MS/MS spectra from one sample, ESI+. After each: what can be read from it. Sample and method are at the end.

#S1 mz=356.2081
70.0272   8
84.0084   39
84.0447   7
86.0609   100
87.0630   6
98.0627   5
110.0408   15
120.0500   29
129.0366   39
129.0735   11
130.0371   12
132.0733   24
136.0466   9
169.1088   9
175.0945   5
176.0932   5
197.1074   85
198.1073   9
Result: Fragments with one fitting formula: 169.1088 C7H13N4O+, 84.0447 C4H6NO+, 84.0084 C3H2NO2+. RT = 3.1 min

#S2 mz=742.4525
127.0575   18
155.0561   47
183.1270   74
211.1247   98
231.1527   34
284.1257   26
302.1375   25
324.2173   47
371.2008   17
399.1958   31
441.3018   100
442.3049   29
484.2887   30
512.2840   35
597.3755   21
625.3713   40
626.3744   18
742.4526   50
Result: Best ion formula, uncertain: C38H60N7O8+. This spectrum alone may not be enough to confirm it. RT = 3.5 min.
Chance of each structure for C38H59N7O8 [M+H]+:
CCC(C)C(NC(=O)C(NC(=O)C1CCCN1C(=O)C(Cc1ccccc1)NC(=O)C1CCCN1C(=O)CN)C(C)CC)C(=O)NC(C(=O)O)C(C)C 13%
CCC(C)C(NC(=O)C1CCCN1C(=O)C(Cc1ccccc1)NC(=O)C1CCCN1C(=O)CN)C(=O)NC(CC(C)C)C(=O)NC(C(=O)O)C(C)C 7%
none of these 80%
Peak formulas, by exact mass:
742.4526: C38H60N7O8+ (precursor)
625.3713: C33H49N6O6+ (loss of C5H11NO2)
597.3755: C32H49N6O5+ (loss of C6H11NO3)
484.2887: C21H38N7O6+
399.1958: C27H27O3+
371.2008: C26H27O2+
302.1375: C15H18N4O3+•
284.1257: C13H14N7O+
155.0561: C5H7N4O2+

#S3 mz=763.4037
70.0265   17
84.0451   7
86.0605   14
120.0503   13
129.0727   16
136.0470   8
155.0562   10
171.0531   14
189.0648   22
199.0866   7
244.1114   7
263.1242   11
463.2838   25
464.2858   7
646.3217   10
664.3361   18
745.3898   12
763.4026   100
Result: Fragments with one fitting formula: 86.0605 C4H8NO+. RT = 4.0 min

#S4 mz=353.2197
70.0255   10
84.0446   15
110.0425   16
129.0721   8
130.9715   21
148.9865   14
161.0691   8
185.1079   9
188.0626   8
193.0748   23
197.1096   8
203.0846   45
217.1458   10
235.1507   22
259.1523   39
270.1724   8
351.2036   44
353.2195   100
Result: Fragments with one fitting formula: 84.0446 C4H6NO+. Possible markers: 84.0446 (glutamate or glutamine fragment). RT = 4.1 min

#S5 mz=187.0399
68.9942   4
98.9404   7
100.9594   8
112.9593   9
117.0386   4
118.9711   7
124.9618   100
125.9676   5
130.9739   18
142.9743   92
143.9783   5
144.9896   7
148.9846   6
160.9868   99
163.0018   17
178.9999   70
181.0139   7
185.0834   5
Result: Likely inorganic or metal-containing ion. RT = 4.1 min

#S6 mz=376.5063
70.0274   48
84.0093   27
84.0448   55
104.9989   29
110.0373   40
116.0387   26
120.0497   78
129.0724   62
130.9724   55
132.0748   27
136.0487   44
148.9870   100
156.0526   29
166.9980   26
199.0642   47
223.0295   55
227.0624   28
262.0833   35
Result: Likely inorganic or metal-containing ion. This scan alone may not settle the call. RT = 4.1 min

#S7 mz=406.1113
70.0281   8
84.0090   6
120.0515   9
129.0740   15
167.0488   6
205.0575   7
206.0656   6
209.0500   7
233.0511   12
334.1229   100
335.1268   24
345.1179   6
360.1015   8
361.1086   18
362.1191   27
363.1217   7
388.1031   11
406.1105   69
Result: No confident match or formula. RT = 4.2 min

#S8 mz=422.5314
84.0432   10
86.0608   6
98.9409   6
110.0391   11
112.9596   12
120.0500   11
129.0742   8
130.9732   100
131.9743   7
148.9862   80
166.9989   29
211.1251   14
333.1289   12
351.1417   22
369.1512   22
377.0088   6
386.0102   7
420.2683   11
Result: Likely inorganic or metal-containing ion. RT = 4.3 min

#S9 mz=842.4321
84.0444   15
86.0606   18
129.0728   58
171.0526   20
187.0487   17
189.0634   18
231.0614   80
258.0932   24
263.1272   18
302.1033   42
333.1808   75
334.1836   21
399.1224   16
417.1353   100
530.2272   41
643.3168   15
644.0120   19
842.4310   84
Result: Fragments with one fitting formula: 86.0606 C4H8NO+, 84.0444 C4H6NO+. RT = 4.4 min

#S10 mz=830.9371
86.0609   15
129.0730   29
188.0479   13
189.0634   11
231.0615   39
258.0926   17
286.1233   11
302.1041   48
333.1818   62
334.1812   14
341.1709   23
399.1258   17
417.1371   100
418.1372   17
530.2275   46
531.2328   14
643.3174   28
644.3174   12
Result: Unassigned. RT = 4.4 min

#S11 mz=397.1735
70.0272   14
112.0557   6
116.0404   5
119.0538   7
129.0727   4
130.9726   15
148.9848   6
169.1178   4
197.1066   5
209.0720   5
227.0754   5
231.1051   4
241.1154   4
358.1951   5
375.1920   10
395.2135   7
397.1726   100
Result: Best ion formula, uncertain: C20H26N2NaO5+. This scan alone may not settle the call. RT = 4.6 min

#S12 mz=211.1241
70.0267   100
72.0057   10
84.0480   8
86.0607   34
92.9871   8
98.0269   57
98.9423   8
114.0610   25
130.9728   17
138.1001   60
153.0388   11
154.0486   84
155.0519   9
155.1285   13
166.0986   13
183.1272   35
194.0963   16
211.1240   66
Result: Mass differences fit NH3 to 194.0963. RT = 4.6 min

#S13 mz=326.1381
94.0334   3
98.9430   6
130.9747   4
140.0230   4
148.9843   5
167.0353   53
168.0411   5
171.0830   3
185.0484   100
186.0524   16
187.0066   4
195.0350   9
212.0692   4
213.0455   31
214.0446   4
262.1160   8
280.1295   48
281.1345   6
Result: Best ion formula, uncertain: C19H20NO4+. RT = 4.6 min

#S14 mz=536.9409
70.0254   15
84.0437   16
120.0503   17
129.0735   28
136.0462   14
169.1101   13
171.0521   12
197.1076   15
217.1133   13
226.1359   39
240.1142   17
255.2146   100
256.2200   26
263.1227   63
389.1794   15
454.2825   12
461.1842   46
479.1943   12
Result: Not annotated. RT = 4.7 min

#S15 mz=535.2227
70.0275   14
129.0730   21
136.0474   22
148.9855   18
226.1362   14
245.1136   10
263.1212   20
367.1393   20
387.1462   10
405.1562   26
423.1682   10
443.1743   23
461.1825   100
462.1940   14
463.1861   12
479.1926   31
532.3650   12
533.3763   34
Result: Not annotated. RT = 4.8 min

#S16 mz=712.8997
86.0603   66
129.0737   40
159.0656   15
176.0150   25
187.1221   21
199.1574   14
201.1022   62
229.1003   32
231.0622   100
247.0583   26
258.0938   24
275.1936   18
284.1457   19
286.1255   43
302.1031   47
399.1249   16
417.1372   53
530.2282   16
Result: Fragments with one fitting formula: 159.0656 C7H11O4+, 86.0603 C4H8NO+. RT = 5.0 min

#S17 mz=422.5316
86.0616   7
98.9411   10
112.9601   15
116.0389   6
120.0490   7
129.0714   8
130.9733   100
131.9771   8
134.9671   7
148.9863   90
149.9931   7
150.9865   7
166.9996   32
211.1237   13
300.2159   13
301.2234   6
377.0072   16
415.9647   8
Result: Likely inorganic or metal-containing ion. RT = 5.0 min

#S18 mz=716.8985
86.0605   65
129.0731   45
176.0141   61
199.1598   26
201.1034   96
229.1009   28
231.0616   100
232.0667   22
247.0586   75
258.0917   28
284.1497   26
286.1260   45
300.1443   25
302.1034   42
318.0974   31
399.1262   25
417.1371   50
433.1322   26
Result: Fragments with one fitting formula: 86.0605 C4H8NO+. RT = 5.3 min

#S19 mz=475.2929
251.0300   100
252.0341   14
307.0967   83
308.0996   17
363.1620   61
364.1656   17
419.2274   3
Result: Best ion formula, uncertain: C26H35N8O+. This ion alone may not settle the call. Much of the strong signal is not assigned to this ion. RT = 5.7 min

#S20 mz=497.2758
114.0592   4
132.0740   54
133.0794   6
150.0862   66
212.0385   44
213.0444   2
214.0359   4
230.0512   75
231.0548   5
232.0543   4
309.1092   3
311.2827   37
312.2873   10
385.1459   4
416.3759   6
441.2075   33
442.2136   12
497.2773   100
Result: Best ion formula, uncertain: C26H34N8NaO+. This scan alone may not settle the call. RT = 5.7 min

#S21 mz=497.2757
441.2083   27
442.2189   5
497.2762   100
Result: Best ion formula, uncertain: C27H37N4O5+. This scan alone may not settle the call. RT = 5.9 min

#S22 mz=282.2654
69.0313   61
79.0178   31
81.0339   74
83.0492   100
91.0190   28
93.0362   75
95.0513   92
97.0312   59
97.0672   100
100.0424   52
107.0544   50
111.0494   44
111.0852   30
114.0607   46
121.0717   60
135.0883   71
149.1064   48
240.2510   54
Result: Fragments with one fitting formula: 81.0339 C5H5O+, 79.0178 C5H3O+. RT = 6.0 min

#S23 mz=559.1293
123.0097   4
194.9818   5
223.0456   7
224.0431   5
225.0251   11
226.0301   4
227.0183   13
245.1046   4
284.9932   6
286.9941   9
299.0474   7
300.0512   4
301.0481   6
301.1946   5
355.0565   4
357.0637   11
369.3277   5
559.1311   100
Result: Best ion formula, uncertain: C26H25ClN6NaO3S+. This scan alone may not settle the call. RT = 6.2 min.
Chance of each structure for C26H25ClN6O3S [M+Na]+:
N#CCCN(C1CCCC1)S(=O)(=O)c1ccc(Nc2ncc3c(n2)-c2ccc(Cl)cc2NC(=O)C3)cc1 8%
[C-]#[N+]CCN(C1CCCC1)S(=O)(=O)c1ccc(Nc2ncc3c(n2)-c2ccc(Cl)cc2NC(=O)C3)cc1 3%
none of these 89%
Peak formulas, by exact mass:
559.1311: C26H25ClN6NaO3S+ (precursor)
286.9941: C10H5ClN4NaO3+
225.0251: C10H10ClN2S+
224.0431: C10H7N3NaO2+

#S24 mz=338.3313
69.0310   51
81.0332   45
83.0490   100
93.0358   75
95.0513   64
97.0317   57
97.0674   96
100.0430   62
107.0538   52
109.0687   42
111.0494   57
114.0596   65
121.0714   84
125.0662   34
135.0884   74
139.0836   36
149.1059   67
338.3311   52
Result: Fragments with one fitting formula: 83.0490 C5H7O+, 81.0332 C5H5O+. RT = 6.8 min

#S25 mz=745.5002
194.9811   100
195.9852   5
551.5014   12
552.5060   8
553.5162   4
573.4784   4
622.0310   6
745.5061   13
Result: Best ion formula, uncertain: C38H75NaO10P+. RT = 6.9 min.
Peak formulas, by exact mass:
745.5061: C38H75NaO10P+ (precursor)
551.5014: C33H68NaO4+ (loss of C5H7O6P)

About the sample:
Sample origin: Staphylococcus sp.
Mass spectrometer: impact HD
Material: culture extract of skin isolate
Setting: human skin isolate
Medium: TSB
Extract: SPE HLB, 100% MeOH elution
Dataset: Human Skin Microbiome Isolates
Keywords: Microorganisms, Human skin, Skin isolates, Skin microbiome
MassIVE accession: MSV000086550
